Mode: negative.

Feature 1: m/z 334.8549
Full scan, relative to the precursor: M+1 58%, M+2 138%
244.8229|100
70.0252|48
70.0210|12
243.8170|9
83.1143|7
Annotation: Reads as inorganic or metal-containing ion. This scan alone may not settle the call. Observed at 1440 s. Energy setting: 21.5.

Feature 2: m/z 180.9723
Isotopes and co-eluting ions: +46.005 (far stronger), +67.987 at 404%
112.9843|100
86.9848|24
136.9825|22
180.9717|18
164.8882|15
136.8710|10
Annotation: Reads as inorganic or metal-containing ion. Observed at 1441 s. Energy setting: 21.5.

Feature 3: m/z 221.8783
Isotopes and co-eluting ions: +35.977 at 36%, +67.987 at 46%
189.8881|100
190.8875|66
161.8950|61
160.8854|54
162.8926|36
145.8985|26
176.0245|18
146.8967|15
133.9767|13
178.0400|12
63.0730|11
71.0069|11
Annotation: Reads as inorganic or metal-containing ion. Observed at 1441 s. Energy setting: 21.5.

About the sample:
Organism: Solanum lycopersicum
MS platform: Thermo Q Exactive Plus Orbitrap
Treatment: control (no waterlogging)
Method: C30 reversed phase, negative mode
Extract: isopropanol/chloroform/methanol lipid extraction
Material: roots
Strain: Moneymaker
Study: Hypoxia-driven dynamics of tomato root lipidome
